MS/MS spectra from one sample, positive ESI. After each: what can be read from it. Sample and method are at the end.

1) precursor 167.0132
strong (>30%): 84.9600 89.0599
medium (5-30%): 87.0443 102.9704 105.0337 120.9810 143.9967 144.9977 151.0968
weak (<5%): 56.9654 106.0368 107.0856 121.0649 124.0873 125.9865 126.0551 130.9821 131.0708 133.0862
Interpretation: Reads as inorganic or metal-containing ion. (p = 0.80). Retention 0.5 min.

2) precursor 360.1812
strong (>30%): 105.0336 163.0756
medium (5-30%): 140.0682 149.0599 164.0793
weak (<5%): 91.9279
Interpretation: [M+NH4]+ of C20H22O5; best candidate, uncertain: Di(propylene glycol) dibenzoate, CC(COCC(C)OC(=O)c1ccccc1)OC(=O)c1ccccc1. Class: Benzene and substituted derivatives. (p = 0.62). Retention 0.5 min.
Candidates for C20H22O5 [M+NH4]+, with the chance of each: Di(propylene glycol) dibenzoate, CC(COCC(C)OC(=O)c1ccccc1)OC(=O)c1ccccc1, p=0.62; 2-(2-benzoyloxypropoxy)propyl benzoate, CC(COC(=O)c1ccccc1)OCC(C)OC(=O)c1ccccc1, p=0.14; 2-(1-benzoyloxypropan-2-yloxy)propyl benzoate, CC(COC(=O)c1ccccc1)OC(C)COC(=O)c1ccccc1, p=0.06; 3-(3-benzoyloxypropoxy)propyl benzoate, O=C(OCCCOCCCOC(=O)c1ccccc1)c1ccccc1, p=0.04; other, p=0.14

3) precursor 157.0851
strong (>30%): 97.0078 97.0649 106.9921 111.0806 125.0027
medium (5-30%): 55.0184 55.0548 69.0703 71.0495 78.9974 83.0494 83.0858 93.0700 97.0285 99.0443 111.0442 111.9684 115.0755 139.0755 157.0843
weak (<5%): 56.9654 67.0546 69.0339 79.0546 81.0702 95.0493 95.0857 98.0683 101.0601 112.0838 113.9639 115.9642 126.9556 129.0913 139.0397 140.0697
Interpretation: Mass differences fit H2O to 139.0755, CH2O2 to 111.0806, C2H6O to 111.0442, C2H4O2 to 97.0649. Assigned ions: 139.0755 C8H11O2+, 111.0806 C7H11O+, 97.0649 C6H9O+. Likely formula C8H12O3 ([M+H]+, ion C8H13O3+). Retention 0.5 min.

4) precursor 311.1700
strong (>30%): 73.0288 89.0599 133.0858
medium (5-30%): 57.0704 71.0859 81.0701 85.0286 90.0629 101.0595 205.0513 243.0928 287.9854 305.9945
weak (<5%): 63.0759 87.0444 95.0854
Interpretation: Tentatively O=COCCOCCOCCOCCOCCOCCO or a related isomer (C13H26O8, [M+H]+). (p = 0.52). Retention 0.5 min.
Candidates for C13H26O8 [M+H]+, with the chance of each: O=COCCOCCOCCOCCOCCOCCO, p=0.40; O=C(O)CCOCCOCCOCCOCCOCCO, p=0.03; other, p=0.57

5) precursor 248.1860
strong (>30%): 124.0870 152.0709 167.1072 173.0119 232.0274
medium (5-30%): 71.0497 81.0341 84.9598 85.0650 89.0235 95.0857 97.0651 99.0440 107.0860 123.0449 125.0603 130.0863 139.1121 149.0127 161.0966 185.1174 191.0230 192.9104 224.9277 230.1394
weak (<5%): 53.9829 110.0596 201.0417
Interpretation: Composition C12H26NO4+; not identified further. This scan alone may not settle the call. Much of the strong signal is not assigned to this ion. Retention 0.5 min.

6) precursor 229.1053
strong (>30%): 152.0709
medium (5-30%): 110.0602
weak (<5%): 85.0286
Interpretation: Best ion formula, uncertain: C9H18NaO5+. This scan alone may not settle the call. Much of the strong signal is not assigned to this ion. Retention 0.6 min.

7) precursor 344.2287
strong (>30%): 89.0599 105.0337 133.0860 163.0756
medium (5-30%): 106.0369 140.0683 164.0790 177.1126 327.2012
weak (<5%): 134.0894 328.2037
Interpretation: Mass differences fit NH3 to 327.2012. Likely heptaethylene glycol, OCCOCCOCCOCCOCCOCCOCCO (C14H30O8, [M+NH4]+). Class: Organooxygen compounds. (p = 0.89). Retention 0.6 min.
Candidates for C14H30O8 [M+NH4]+, with the chance of each: heptaethylene glycol, OCCOCCOCCOCCOCCOCCOCCO, p=0.89; other, p=0.11

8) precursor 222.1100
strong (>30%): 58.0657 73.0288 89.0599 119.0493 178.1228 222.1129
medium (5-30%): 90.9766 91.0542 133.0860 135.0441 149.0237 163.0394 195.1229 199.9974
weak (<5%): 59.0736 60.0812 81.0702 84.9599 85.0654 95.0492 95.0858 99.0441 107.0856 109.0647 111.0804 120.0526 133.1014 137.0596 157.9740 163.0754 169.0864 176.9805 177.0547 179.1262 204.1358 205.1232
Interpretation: Likely formula C12H15NO3 ([M+H]+, ion C12H16NO3+). (p = 0.87). Retention 0.6 min.

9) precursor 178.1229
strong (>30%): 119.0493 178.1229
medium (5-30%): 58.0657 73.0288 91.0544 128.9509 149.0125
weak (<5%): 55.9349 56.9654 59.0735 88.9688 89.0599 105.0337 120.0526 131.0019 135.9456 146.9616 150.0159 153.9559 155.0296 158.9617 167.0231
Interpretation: Mass differences fit C3H9N to 119.0493. Tentatively trimethyl(phenacyl)azanium, C[N+](C)(C)CC(=O)c1ccccc1 or a related isomer (C11H16NO, [M]+). (p = 0.51). Retention 0.6 min.
Candidates for C11H16NO [M]+, with the chance of each: trimethyl(phenacyl)azanium, C[N+](C)(C)CC(=O)c1ccccc1, p=0.26; other, p=0.74

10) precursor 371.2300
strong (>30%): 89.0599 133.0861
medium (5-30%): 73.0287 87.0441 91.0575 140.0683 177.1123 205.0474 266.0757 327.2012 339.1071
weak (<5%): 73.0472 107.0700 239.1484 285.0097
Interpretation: [M+H]+ of C16H34O9; best candidate, uncertain: Octaethylene glycol, OCCOCCOCCOCCOCCOCCOCCOCCO. (p = 0.64). Retention 0.6 min.
Candidates for C16H34O9 [M+H]+, with the chance of each: Octaethylene glycol, OCCOCCOCCOCCOCCOCCOCCOCCO, p=0.64; other, p=0.36

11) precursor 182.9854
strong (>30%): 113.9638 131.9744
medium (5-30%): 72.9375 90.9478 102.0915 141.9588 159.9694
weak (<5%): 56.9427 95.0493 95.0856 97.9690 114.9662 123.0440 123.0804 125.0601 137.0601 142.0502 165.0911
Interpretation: Reads as inorganic or metal-containing ion. (p = 0.80). Retention 0.6 min.

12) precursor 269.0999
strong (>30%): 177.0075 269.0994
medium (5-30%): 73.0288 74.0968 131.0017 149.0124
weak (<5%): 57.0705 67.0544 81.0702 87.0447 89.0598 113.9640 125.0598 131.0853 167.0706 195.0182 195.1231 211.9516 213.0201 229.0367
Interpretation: Likely calcium adduct ion: CaC11H21N2OS+. (p = 0.50). Retention 0.6 min.

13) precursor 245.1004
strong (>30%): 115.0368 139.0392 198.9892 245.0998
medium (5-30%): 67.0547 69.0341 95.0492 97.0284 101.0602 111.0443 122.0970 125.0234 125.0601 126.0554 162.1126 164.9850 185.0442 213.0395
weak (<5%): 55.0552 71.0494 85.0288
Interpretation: Best ion formula, uncertain: C9H18NaO6+. This scan alone may not settle the call. Retention 0.7 min.

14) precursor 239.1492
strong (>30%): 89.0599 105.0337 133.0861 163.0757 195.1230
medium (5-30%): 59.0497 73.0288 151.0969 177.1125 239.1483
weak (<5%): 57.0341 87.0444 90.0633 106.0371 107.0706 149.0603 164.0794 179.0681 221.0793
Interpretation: Likely pentaethylene glycol, OCCOCCOCCOCCOCCO (C10H22O6, [M+H]+). Class: Organooxygen compounds. (p = 0.83). Retention 0.7 min.
Candidates for C10H22O6 [M+H]+, with the chance of each: pentaethylene glycol, OCCOCCOCCOCCOCCO, p=0.83; other, p=0.17

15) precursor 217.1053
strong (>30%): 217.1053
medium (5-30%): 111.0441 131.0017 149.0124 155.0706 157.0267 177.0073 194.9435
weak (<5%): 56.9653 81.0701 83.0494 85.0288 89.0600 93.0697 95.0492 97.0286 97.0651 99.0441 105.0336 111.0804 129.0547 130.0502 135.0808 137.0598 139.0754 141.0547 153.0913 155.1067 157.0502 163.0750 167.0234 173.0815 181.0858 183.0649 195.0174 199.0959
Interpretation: Mass differences fit H2O to 199.0959. Best ion formula, uncertain: C9H14N4NaO+. This scan alone may not settle the call. Retention 0.7 min.

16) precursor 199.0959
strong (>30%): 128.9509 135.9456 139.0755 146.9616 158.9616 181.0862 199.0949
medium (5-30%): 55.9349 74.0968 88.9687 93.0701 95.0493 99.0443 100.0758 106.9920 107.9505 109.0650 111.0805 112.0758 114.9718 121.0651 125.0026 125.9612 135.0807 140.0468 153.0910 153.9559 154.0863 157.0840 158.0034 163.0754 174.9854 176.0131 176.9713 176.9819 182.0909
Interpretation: Mass differences fit H2O to 181.0862, 2 H2O to 163.0754, C2H4O2 to 139.0755, CH2O2 + H2O to 135.0807. Fragments with one fitting formula: 93.0701 C7H9+. No formula scored well. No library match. Retention 0.7 min.

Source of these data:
Source: Homo sapiens
Mass spectrometer: Q Exactive
Study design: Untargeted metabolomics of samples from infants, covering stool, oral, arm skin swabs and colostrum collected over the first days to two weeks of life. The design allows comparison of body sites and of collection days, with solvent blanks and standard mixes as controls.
Sample metadata: time: day 3; method: C18 reverse phase, positive ESI, Q Exactive; material: feces; extract: ethanol-water (9:1)
